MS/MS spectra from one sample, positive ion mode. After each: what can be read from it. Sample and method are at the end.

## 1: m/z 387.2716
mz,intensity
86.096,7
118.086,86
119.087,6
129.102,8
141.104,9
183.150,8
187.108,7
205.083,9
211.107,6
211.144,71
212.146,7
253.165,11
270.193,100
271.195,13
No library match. Formula: undetermined. Fragments with one fitting formula: 118.086 C5H12NO2+, 86.096 C5H12N+. Eluted at 50 s.

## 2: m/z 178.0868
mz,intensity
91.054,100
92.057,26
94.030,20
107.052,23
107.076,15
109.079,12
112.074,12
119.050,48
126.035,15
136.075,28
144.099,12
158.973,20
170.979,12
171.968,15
Peaks explained: 136.075 C8H10NO+, 119.050 C8H7O+, 91.054 C7H7+. Composition C10H12NO2+; not identified further. Much of the strong signal is not assigned to this ion. Eluted at 62 s.

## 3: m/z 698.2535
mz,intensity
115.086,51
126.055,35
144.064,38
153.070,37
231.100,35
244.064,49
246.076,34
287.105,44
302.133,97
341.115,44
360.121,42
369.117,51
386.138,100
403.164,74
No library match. Formula: undetermined. Fragments with one fitting formula: 144.064 C6H10NO3+, 115.086 C5H11N2O+. Eluted at 74 s.

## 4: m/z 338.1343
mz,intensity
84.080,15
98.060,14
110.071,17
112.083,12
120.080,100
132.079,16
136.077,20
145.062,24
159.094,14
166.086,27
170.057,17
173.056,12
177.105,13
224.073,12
Tentative composition C15H20N3O6+. Eluted at 75 s.
Chance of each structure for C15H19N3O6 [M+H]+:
  Asp-Gly-Phe, NC(CC(=O)O)C(=O)NCC(=O)NC(Cc1ccccc1)C(=O)O 9%
  Phe-Gly-Asp, NC(Cc1ccccc1)C(=O)NCC(=O)NC(CC(=O)O)C(=O)O 7%
  Gly-Asp-Phe, NCC(=O)NC(CC(=O)O)C(=O)NC(Cc1ccccc1)C(=O)O 6%
  Gly-Phe-Asp, NCC(=O)NC(Cc1ccccc1)C(=O)NC(CC(=O)O)C(=O)O 5%
  not listed 73%

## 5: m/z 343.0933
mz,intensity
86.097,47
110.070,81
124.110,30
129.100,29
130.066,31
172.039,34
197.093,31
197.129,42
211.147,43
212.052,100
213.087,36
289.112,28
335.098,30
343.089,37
Likely formula C12H20N2O6S ([M+Na]+, ion C12H20N2NaO6S+). Class: Carboxylic acids and derivatives. This ion alone may not settle the call. Eluted at 99 s.

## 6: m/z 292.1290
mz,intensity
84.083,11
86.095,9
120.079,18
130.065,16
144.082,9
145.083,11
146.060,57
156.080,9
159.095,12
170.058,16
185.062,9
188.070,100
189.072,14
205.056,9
Fragment formulas: 188.070 C11H10NO2+, 156.080 C11H10N+, 146.060 C9H8NO+, 130.065 C9H8N+. Likely formula C14H17N3O4 ([M+H]+, ion C14H18N3O4+). Class: Carboxylic acids and derivatives. Eluted at 105 s.
Chance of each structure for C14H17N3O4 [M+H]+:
  NC(CO)C(=O)NC(Cc1c[nH]c2ccccc12)C(=O)O 14%
  CC(NNC(Cc1c[nH]c2ccccc12)C(=O)O)C(=O)O 3%
  not listed 83%

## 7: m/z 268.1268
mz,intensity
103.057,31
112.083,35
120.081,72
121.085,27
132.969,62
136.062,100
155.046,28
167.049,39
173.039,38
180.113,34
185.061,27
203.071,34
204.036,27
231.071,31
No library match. Formula: undetermined. Eluted at 113 s.

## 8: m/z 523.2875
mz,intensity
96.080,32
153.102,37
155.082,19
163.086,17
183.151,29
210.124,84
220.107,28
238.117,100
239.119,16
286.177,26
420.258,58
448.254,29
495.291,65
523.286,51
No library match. Formula: undetermined. Mass differences fit CO to 495.291, C2H5NO2 to 448.254. Fragments with one fitting formula: 96.080 C6H10N+. Eluted at 126 s.

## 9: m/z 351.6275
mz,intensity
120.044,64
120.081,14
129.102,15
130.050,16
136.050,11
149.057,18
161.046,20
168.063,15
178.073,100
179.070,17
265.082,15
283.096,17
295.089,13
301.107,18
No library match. Formula: undetermined. Fragments with one fitting formula: 130.050 C5H8NO3+, 120.081 C8H10N+. Eluted at 131 s.

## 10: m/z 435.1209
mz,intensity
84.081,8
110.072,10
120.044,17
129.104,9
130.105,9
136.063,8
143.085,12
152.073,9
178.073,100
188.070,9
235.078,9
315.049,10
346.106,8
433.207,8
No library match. Formula: undetermined. Fragments with one fitting formula: 143.085 C11H11+, 84.081 C5H10N+. Eluted at 133 s.

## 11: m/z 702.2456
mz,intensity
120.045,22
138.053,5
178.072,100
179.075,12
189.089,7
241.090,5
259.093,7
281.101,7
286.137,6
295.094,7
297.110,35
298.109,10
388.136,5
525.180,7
Fragments: 178.072 C7H8N5O+, 120.045 C7H6NO+. Tentative composition C29H36N9O12+. Eluted at 133 s.
Chance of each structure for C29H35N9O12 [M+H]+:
  Nc1nc2c(c(=O)[nH]1)N=C(CNc1ccc(C(=O)NC(CCC(=O)NC(CCC(=O)NC(CCC(=O)O)C(=O)O)C(=O)O)C(=O)O)cc1)CN2 32%
  not listed 68%

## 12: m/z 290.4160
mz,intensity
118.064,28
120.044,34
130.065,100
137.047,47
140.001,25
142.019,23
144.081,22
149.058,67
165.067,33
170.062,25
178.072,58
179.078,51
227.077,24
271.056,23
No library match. Formula: undetermined. Eluted at 135 s.

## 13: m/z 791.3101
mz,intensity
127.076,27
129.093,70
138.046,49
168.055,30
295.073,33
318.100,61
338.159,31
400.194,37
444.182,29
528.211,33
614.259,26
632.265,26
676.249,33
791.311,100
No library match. Formula: undetermined. Eluted at 148 s.

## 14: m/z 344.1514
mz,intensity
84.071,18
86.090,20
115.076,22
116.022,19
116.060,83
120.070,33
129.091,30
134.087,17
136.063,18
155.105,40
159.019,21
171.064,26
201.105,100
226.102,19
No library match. Formula: undetermined. Fragments with one fitting formula: 129.091 C7H13O2+. Eluted at 155 s.

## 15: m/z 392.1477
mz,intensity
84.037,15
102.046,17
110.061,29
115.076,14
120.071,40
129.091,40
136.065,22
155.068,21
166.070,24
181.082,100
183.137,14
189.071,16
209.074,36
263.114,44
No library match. Formula: undetermined. Fragments with one fitting formula: 129.091 C7H13O2+, 110.061 C6H8NO+. Eluted at 156 s.

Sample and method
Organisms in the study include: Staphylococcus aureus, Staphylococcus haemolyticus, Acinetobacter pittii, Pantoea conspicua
Mass spectrometer: maXis
Sample metadata: material: bacterial isolate extract; method: C18 reversed phase, positive mode, maXis Impact; extract: 50% methanol
Data set: Metabolome vs Metagenome Project
Accession: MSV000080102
